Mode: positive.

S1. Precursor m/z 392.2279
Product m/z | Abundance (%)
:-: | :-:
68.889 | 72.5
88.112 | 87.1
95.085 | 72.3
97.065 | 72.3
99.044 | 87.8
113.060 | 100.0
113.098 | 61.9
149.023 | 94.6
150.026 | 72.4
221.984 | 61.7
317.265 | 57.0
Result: Best ion formula, uncertain: C18H34NO8+. A better scan would help confirm this. The spectrum may be mixed. RT = 1.5 min Collision energy 30.
Assigned peaks: 149.023 C8H5O3+ | 113.060 C6H9O2+ | 99.044 C5H7O2+ | 97.065 C6H9O+ | 95.085 C7H11+ | 88.112 C5H14N+

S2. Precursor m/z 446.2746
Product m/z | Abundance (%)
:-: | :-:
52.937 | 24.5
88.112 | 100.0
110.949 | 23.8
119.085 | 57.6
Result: Ion C22H40NO8+, likely [M+H]+ of C22H39NO8; structure open. A better scan would help confirm this. The spectrum may be mixed. RT = 1.6 min Collision energy 30.
Assigned peaks: 119.085 C9H11+ | 88.112 C5H14N+

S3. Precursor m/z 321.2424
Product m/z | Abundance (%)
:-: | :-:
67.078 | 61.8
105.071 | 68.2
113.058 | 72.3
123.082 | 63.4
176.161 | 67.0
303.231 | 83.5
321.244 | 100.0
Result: Best ion formula, uncertain: C20H33O3+. The spectrum may be mixed. RT = 1.5 min Collision energy 30.

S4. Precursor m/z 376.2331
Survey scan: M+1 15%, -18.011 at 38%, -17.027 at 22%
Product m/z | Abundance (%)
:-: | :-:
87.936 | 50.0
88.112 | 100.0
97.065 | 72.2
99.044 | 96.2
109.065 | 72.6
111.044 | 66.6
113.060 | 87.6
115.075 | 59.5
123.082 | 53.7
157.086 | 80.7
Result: Best ion formula, uncertain: C18H34NO7+. RT = 1.5 min Collision energy 30.
Assigned peaks: 157.086 C8H13O3+ | 115.075 C6H11O2+ | 113.060 C6H9O2+ | 111.044 C6H7O2+ | 109.065 C7H9O+ | 99.044 C5H7O2+ | 97.065 C6H9O+ | 88.112 C5H14N+

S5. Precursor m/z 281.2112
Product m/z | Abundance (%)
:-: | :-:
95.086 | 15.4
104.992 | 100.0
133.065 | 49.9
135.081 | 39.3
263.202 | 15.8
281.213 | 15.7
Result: Ion C17H29O3+, likely [M+H]+ of C17H28O3; structure open. The spectrum may be mixed. RT = 1.5 min Collision energy 30.

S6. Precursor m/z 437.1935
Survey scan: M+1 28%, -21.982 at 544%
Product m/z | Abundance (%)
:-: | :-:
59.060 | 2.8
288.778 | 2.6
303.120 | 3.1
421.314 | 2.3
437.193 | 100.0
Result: Best ion formula, uncertain: C24H30NaO6+. A better scan would help confirm this. RT = 1.5 min Collision energy 30.

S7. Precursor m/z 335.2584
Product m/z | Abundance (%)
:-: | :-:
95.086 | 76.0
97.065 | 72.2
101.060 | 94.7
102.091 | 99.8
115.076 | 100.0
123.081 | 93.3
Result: Best ion formula, uncertain: C21H35O3+. A better scan would help confirm this. The spectrum may be mixed. RT = 1.5 min Collision energy 30.
Assigned peaks: 123.081 C8H11O+ | 115.076 C6H11O2+ | 101.060 C5H9O2+ | 97.065 C6H9O+ | 95.086 C7H11+
Possible structures for C21H34O3 [M+H]+ (probability): 0.11 [dicyclohexyl(oxolan-2-yl)methyl] 2-methylprop-2-enoate, C=C(C)C(=O)OC(C1CCCCC1)(C1CCCCC1)C1CCCO1 | 0.89 other

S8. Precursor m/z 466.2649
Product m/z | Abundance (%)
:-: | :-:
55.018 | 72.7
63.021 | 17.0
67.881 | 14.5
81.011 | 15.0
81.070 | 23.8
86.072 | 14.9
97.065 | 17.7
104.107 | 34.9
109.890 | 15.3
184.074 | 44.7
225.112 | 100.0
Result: Small ions: 104.107 C5H14NO+, 81.070 C6H9+, 55.018 C3H3O+. Commonly read as 104.107 (choline), though other structures fit. The spectrum may be mixed. RT = 1.5 min Collision energy 30.

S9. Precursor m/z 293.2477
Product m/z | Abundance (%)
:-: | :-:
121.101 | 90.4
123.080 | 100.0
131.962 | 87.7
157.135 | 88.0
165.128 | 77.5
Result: Best ion formula, uncertain: C19H33O2+. The spectrum may be mixed. RT = 1.5 min Collision energy 30.
Assigned peaks: 165.128 C11H17O+ (C8H16O lost) | 123.080 C8H11O+ (C11H22O lost) | 121.101 C9H13+ (C10H20O2 lost)

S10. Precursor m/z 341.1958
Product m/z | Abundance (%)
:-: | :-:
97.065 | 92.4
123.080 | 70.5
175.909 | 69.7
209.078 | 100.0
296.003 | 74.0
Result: Best ion formula, uncertain: C18H29O6+. A better scan would help confirm this. The spectrum may be mixed. RT = 1.6 min Collision energy 30.

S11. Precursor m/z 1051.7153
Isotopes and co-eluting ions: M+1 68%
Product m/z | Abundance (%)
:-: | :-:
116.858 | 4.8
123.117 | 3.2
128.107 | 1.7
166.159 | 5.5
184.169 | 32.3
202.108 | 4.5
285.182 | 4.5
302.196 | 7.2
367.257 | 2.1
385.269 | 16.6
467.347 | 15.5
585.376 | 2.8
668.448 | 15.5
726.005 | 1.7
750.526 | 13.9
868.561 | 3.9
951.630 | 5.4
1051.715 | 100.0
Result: Small ions: 166.159 C11H20N+, 128.107 C7H14NO+, 123.117 C9H15+. RT = 1.5 min Collision energy 30.

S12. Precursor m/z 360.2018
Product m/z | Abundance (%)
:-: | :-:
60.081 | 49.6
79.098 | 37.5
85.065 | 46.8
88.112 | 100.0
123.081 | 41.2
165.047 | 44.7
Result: Best ion formula, uncertain: C17H30NO7+. A better scan would help confirm this. The spectrum may be mixed. RT = 1.6 min Collision energy 30.
Assigned peaks: 123.081 C8H11O+ | 88.112 C5H14N+ | 85.065 C5H9O+ | 60.081 C3H10N+

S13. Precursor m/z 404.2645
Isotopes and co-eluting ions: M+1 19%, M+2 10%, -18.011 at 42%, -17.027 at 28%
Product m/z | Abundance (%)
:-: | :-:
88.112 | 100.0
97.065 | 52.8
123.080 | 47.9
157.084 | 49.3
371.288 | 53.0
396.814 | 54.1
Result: Best ion formula, uncertain: C20H38NO7+. A better scan would help confirm this. RT = 1.5 min Collision energy 30.
Assigned peaks: 123.080 C8H11O+ | 97.065 C6H9O+ | 88.112 C5H14N+

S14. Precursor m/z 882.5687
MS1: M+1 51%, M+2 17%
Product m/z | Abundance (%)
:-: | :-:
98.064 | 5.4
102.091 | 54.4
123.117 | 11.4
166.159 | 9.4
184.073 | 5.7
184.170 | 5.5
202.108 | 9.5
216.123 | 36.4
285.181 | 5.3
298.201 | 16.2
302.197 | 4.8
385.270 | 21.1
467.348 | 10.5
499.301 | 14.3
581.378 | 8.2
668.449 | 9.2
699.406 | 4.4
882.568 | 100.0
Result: Small ions: 166.159 C11H20N+, 123.117 C9H15+, 102.091 C5H12NO+. RT = 1.5 min Collision energy 30.

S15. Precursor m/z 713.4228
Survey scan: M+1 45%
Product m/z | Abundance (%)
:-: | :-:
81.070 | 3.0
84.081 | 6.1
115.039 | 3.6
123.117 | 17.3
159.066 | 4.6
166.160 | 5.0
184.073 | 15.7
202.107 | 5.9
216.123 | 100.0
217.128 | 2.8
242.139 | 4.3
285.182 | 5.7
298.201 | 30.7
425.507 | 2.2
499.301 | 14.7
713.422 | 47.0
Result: Small ions: 123.117 C9H15+, 84.081 C5H10N+. RT = 1.5 min Collision energy 30.

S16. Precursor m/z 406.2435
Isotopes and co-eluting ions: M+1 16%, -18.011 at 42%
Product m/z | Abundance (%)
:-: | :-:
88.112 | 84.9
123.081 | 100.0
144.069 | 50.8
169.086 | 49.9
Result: Best ion formula, uncertain: C19H36NO8+. A better scan would help confirm this. RT = 1.5 min Collision energy 30.
Assigned peaks: 169.086 C9H13O3+ | 123.081 C8H11O+ | 88.112 C5H14N+

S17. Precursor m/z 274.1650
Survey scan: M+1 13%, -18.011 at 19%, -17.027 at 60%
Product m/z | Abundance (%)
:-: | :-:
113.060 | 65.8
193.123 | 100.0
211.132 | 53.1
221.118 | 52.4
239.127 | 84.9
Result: Ion C13H24NO5+, likely [M+NH4]+ of C13H20O5; structure open. A better scan would help confirm this. RT = 1.5 min Collision energy 30.
Assigned peaks: 239.127 C13H19O4+ (H2O + NH3 lost) | 211.132 C12H19O3+ (CH5NO2 lost) | 113.060 C6H9O2+ (C7H15NO3 lost)

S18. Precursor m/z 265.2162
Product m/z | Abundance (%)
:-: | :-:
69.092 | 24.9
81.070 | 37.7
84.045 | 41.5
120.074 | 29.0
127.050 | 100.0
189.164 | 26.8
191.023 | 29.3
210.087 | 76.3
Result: Best ion formula, uncertain: C17H29O2+. A better scan would help confirm this. Much of the strong signal is not assigned to this ion. The spectrum may be mixed. RT = 1.5 min Collision energy 30.

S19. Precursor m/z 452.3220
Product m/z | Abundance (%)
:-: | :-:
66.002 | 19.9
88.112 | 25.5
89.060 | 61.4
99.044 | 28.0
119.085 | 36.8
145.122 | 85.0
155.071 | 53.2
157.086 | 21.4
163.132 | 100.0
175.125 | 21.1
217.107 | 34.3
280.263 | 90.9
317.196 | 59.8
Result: Best ion formula, uncertain: C22H46NO8+. A better scan would help confirm this. The spectrum may be mixed. RT = 1.5 min Collision energy 30.
Assigned peaks: 217.107 C10H17O5+ | 163.132 C8H19O3+ | 157.086 C8H13O3+ | 155.071 C8H11O3+ | 145.122 C8H17O2+ | 119.085 C9H11+ | 99.044 C5H7O2+ | 89.060 C4H9O2+

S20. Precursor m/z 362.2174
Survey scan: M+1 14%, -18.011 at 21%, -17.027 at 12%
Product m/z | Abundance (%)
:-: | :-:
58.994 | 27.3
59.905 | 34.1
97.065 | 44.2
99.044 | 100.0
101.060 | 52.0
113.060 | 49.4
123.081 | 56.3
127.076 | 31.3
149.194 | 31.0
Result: Ion C17H32NO7+, likely [M+NH4]+ of C17H28O7; structure open. A better scan would help confirm this. RT = 1.5 min Collision energy 30.
Assigned peaks: 127.076 C7H11O2+ | 123.081 C8H11O+ | 113.060 C6H9O2+ | 101.060 C5H9O2+ | 99.044 C5H7O2+ | 97.065 C6H9O+

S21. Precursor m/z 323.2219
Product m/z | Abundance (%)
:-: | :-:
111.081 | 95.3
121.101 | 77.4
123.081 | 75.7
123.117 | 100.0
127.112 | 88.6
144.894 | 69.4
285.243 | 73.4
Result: Best ion formula, uncertain: C19H31O4+. The spectrum may be mixed. RT = 1.5 min Collision energy 30.
Assigned peaks: 127.112 C8H15O+ (C11H16O3 lost) | 123.117 C9H15+ | 123.081 C8H11O+ | 121.101 C9H13+ | 111.081 C7H11O+

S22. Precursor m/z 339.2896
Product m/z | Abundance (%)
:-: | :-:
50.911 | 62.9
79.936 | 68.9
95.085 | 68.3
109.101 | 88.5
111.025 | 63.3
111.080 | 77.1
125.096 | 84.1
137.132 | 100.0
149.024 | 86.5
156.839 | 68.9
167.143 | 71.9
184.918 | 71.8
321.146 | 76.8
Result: Best ion formula, uncertain: C21H39O3+. The spectrum may be mixed. RT = 1.5 min Collision energy 30.

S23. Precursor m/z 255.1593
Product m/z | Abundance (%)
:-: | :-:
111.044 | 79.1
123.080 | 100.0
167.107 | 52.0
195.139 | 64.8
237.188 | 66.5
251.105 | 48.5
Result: Best ion formula, uncertain: C14H23O4+. A better scan would help confirm this. The spectrum may be mixed. RT = 1.5 min Collision energy 30.
Assigned peaks: 167.107 C10H15O2+ (C4H8O2 lost) | 123.080 C8H11O+ (C6H12O3 lost) | 111.044 C6H7O2+ (C8H16O2 lost)

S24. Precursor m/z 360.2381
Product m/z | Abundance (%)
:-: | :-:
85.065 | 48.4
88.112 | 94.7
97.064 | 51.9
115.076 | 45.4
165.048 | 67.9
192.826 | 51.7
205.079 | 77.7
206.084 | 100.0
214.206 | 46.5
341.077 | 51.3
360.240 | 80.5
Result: The ion is C18H34NO6+. A better scan would help confirm this. The spectrum may be mixed. RT = 1.5 min Collision energy 30.

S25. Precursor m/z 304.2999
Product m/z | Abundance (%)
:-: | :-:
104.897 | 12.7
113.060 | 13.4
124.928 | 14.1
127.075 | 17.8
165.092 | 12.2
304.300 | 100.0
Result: The ion is C21H38N+. A better scan would help confirm this. The spectrum may be mixed. RT = 1.5 min Collision energy 30.

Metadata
Source: Caenorhabditis elegans
Instrument: Thermo Orbitrap ID-X Tribrid
Sample metadata: time: day 1 adult; genotype: osm-8(dr170) mutant; material: whole worms (day 1 adults); method: positive mode lipidomics, C18; medium: NGM plates with OP50, 51 mM NaCl; sample source: C.Elegans tissue
Dataset: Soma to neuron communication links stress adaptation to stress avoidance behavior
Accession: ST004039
